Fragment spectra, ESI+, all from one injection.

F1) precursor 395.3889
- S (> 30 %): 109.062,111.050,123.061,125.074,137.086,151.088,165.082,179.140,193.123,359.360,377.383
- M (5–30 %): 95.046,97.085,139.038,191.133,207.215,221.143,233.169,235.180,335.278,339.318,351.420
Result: The ion is C26H51O2+. This scan alone may not settle the call. Much of the strong signal is not assigned to this ion. Retention 30.6 min.

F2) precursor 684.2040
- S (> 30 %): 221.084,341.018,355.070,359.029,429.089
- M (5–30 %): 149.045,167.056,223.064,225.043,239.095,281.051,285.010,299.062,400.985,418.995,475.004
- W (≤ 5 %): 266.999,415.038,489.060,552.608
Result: Reads as siloxane background ion. (p = 0.95). Retention 29.7 min.

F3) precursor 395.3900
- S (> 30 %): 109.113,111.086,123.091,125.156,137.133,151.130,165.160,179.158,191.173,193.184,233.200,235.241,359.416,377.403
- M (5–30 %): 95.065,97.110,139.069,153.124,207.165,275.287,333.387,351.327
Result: The ion is C26H51O2+. This scan alone may not settle the call. Much of the strong signal is not assigned to this ion. Retention 29.5 min.

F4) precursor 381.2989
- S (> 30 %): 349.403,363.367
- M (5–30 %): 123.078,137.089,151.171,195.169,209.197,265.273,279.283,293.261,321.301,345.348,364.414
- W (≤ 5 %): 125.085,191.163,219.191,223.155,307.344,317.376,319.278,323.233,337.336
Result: Best ion formula, uncertain: C21H42NaO4+. This scan alone may not settle the call. Much of the strong signal is not assigned to this ion. Retention 30.1 min.

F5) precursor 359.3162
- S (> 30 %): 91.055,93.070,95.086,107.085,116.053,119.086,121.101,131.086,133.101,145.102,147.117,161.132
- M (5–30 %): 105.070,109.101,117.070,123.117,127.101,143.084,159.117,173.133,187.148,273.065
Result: The ion is C21H43O4+. This scan alone may not settle the call. (p = 0.94). Retention 30.9 min.
Peaks: 91.055 = C7H7+; 93.070 = C7H9+; 95.086 = C7H11+; 105.070 = C8H9+; 107.085 = C8H11+; 109.101 = C8H13+; 117.070 = C9H9+; 119.086 = C9H11+; 121.101 = C9H13+; 123.117 = C9H15+; 131.086 = C10H11+; 133.101 = C10H13+; 145.102 = C11H13+; 147.117 = C11H15+; 159.117 = C12H15+; 161.132 = C12H17+ (C9H26O4 lost); 173.133 = C13H17+ (C8H26O4 lost); 187.148 = C14H19+ (C7H24O4 lost)

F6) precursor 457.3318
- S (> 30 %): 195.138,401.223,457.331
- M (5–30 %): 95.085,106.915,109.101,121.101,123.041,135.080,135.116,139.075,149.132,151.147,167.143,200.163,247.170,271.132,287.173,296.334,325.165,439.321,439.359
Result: Best ion formula, uncertain: C29H45O4+. This scan alone may not settle the call. (p = 0.64). Retention 29.1 min.
Peaks: 95.085 = C7H11+; 109.101 = C8H13+; 121.101 = C9H13+; 135.080 = C9H11O+; 135.116 = C10H15+; 139.075 = C8H11O2+; 149.132 = C11H17+; 151.147 = C11H19+; 167.143 = C11H19O+; 195.138 = C12H19O2+; 247.170 = C16H23O2+; 271.132 = C17H19O3+ (C12H26O lost); 439.321 = C29H43O3+ (H2O lost); 457.331 = C29H45O4+ precursor

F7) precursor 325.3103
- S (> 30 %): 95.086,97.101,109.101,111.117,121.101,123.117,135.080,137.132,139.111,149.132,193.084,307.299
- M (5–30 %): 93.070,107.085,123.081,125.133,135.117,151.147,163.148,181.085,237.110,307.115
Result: C21H41O2+; most likely C21H40O2 as [M+H]+. No structure assigned. (p = 0.86). Retention 30.8 min.
Peaks: 93.070 = C7H9+; 95.086 = C7H11+; 97.101 = C7H13+; 107.085 = C8H11+; 109.101 = C8H13+; 111.117 = C8H15+; 121.101 = C9H13+; 123.081 = C8H11O+; 123.117 = C9H15+; 125.133 = C9H17+; 135.117 = C10H15+ (C11H26O2 lost); 137.132 = C10H17+ (C11H24O2 lost); 139.111 = C9H15O+ (C12H26O lost); 149.132 = C11H17+ (C10H24O2 lost); 163.148 = C12H19+ (C9H22O2 lost); 307.299 = C21H39O+ (H2O lost)

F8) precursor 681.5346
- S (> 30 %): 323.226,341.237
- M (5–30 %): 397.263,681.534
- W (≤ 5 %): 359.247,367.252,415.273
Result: Formula candidates: C37H79O6P2+ 0.50; C39H74N2O5P+ 0.17. Top candidate: [M+H]+ of C37H78O6P2. Retention 31.1 min.

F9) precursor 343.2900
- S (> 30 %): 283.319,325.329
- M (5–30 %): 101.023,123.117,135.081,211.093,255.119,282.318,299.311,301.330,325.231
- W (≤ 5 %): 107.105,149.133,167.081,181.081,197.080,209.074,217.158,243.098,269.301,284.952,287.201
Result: Low-mass fragments fit 123.117 C9H15+, 101.023 C4H5O3+. Retention 29.4 min.

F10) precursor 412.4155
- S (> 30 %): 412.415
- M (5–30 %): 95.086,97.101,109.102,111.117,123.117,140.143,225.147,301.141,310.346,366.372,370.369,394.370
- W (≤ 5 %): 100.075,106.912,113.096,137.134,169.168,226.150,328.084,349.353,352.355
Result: Best ion formula, uncertain: C26H54NO2+. (p = 0.51). Retention 29.6 min.
Ranked candidates for C26H53NO2 [M+H]+: 2-(icosylamino)-4-methylpentanoic acid, CCCCCCCCCCCCCCCCCCCCNC(CC(C)C)C(=O)O 0.24; CCCCCCCCCCCCCCCCCCCCNC(C(=O)O)C(C)CC 0.09; none of these 0.67
Peaks: 95.086 = C7H11+; 97.101 = C7H13+; 100.075 = C5H10NO+; 109.102 = C8H13+; 111.117 = C8H15+; 113.096 = C7H13O+; 123.117 = C9H15+; 137.134 = C10H17+; 140.143 = C9H18N+; 310.346 = C21H44N+ (C5H10O2 lost); 352.355 = C23H46NO+ (C3H8O lost); 366.372 = C24H48NO+ (C2H6O lost); 370.369 = C23H48NO2+ (C3H6 lost); 412.415 = C26H54NO2+ precursor

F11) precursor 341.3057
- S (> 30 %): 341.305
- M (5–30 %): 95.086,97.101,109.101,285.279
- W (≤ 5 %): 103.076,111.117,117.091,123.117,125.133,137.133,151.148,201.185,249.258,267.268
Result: Likely the lipid MG 18:0 (C21H42O4, [M+H-H2O]+). (p = 0.83). Retention 31.1 min.
Peaks: 95.086 = C7H11+; 97.101 = C7H13+; 103.076 = C5H11O2+; 109.101 = C8H13+; 111.117 = C8H15+; 117.091 = C6H13O2+; 123.117 = C9H15+; 125.133 = C9H17+; 137.133 = C10H17+; 151.148 = C11H19+ (C10H22O3 lost); 201.185 = C12H25O2+ (C9H16O lost); 249.258 = C18H33+ (C3H8O3 lost); 267.268 = C18H35O+ (C3H6O2 lost); 285.279 = C18H37O2+ (C3H4O lost); 341.305 = C21H41O3+ precursor

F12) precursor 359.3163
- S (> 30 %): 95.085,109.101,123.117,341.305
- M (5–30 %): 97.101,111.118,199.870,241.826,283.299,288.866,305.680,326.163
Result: Likely the lipid MG 18:0 (C21H42O4, [M+H]+). (p = 0.73). Retention 31.0 min.
Peaks: 95.085 = C7H11+; 97.101 = C7H13+; 109.101 = C8H13+; 111.118 = C8H15+; 123.117 = C9H15+; 283.299 = C19H39O+ (C2H4O3 lost); 341.305 = C21H41O3+ (H2O lost)

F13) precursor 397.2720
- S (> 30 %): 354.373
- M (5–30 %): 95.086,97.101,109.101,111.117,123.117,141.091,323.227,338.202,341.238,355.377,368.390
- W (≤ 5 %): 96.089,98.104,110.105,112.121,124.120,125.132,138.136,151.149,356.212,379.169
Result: Losses from the precursor: C3H9N to 338.202. Low-mass fragments fit 123.117 C9H15+, 111.117 C8H15+, 97.101 C7H13+, 95.086 C7H11+. Retention 30.9 min.

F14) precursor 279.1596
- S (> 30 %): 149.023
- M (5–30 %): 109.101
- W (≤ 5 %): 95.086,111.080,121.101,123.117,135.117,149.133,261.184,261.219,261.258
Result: C16H23O4+; most likely C16H22O4 as [M+H]+. No structure assigned. Likely class: Benzene and substituted derivatives. (p = 0.95). Retention 29.9 min.
Ranked candidates for C16H22O4 [M+H]+: Dibutyl phthalate, CCCCOC(=O)c1ccccc1C(=O)OCCCC 0.30; Diisobutyl phthalate, CC(C)COC(=O)c1ccccc1C(=O)OCC(C)C 0.07; MEHP, CCCCC(CC)COC(=O)c1ccccc1C(=O)O 0.05; none of these 0.58
Peaks: 95.086 = C7H11+ (C9H12O4 lost); 109.101 = C8H13+ (C8H10O4 lost); 123.117 = C9H15+ (C7H8O4 lost); 135.117 = C10H15+ (C6H8O4 lost); 149.023 = C8H5O3+ (C8H18O lost)

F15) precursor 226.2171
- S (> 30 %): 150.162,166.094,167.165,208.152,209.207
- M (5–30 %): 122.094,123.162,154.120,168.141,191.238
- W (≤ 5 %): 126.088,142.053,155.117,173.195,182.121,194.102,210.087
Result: Best ion formula, uncertain: C14H28NO+. This scan alone may not settle the call. Much of the strong signal is not assigned to this ion. Retention 30.3 min.

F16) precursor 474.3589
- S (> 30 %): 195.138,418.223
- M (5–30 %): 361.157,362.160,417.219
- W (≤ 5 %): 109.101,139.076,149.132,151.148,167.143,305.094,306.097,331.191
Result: C29H48NO4+; most likely C29H44O4 as [M+NH4]+. No structure assigned. (p = 0.71). Retention 29.3 min.
Peaks: 151.148 = C11H19+; 195.138 = C12H19O2+

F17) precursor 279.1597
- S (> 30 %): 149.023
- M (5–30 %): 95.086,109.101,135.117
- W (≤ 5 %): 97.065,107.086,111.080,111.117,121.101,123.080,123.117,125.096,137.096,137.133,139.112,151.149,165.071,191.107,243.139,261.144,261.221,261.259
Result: C16H23O4+; most likely C16H22O4 as [M+H]+. No structure assigned. Likely class: Benzene and substituted derivatives. (p = 0.94). Retention 28.9 min.
Ranked candidates for C16H22O4 [M+H]+: Dibutyl phthalate, CCCCOC(=O)c1ccccc1C(=O)OCCCC 0.30; Diisobutyl phthalate, CC(C)COC(=O)c1ccccc1C(=O)OCC(C)C 0.07; MEHP, CCCCC(CC)COC(=O)c1ccccc1C(=O)O 0.05; none of these 0.58
Peaks: 95.086 = C7H11+ (C9H12O4 lost); 109.101 = C8H13+ (C8H10O4 lost); 121.101 = C9H13+ (C7H10O4 lost); 123.117 = C9H15+ (C7H8O4 lost); 135.117 = C10H15+ (C6H8O4 lost); 149.023 = C8H5O3+ (C8H18O lost)

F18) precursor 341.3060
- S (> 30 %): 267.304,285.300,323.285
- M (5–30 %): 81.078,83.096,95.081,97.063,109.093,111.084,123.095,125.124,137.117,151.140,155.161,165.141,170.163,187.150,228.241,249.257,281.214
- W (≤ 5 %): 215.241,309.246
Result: The ion is C21H41O3+. This scan alone may not settle the call. Much of the strong signal is not assigned to this ion. Retention 30.1 min.

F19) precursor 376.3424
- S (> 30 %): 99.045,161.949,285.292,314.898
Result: Best ion formula, uncertain: C21H46NO4+. This ion alone may not settle the call. Retention 30.8 min.

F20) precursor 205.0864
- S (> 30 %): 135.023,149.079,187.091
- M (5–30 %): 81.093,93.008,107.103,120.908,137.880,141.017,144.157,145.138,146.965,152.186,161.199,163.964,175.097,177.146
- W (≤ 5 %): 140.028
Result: The ion is C12H13O3+. This scan alone may not settle the call. Much of the strong signal is not assigned to this ion. Retention 30.2 min.

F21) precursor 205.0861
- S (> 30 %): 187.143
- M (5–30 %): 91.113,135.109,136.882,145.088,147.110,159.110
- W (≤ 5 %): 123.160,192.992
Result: The ion is C12H13O3+. This scan alone may not settle the call. Much of the strong signal is not assigned to this ion. Retention 29.1 min.

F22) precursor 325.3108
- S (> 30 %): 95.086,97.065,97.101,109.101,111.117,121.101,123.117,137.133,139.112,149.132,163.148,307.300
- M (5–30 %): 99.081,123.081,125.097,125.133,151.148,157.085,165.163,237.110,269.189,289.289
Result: C21H41O2+; most likely C21H40O2 as [M+H]+. No structure assigned. (p = 0.88). Retention 29.8 min.
Peaks: 95.086 = C7H11+; 97.065 = C6H9O+; 97.101 = C7H13+; 99.081 = C6H11O+; 109.101 = C8H13+; 111.117 = C8H15+; 121.101 = C9H13+; 123.081 = C8H11O+; 123.117 = C9H15+; 125.097 = C8H13O+; 125.133 = C9H17+; 137.133 = C10H17+ (C11H24O2 lost); 139.112 = C9H15O+ (C12H26O lost); 149.132 = C11H17+ (C10H24O2 lost); 151.148 = C11H19+ (C10H22O2 lost); 163.148 = C12H19+ (C9H22O2 lost); 165.163 = C12H21+ (C9H20O2 lost); 289.289 = C21H37+ (2 H2O lost); 307.300 = C21H39O+ (H2O lost)

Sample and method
Sample origin: Homo sapiens
Mass spectrometer: LTQ Orbitrap Velos
Method: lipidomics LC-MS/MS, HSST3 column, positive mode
Time: 12 h
Material: primary lung fibroblasts
Treatment: icMERS-CoV infection
Data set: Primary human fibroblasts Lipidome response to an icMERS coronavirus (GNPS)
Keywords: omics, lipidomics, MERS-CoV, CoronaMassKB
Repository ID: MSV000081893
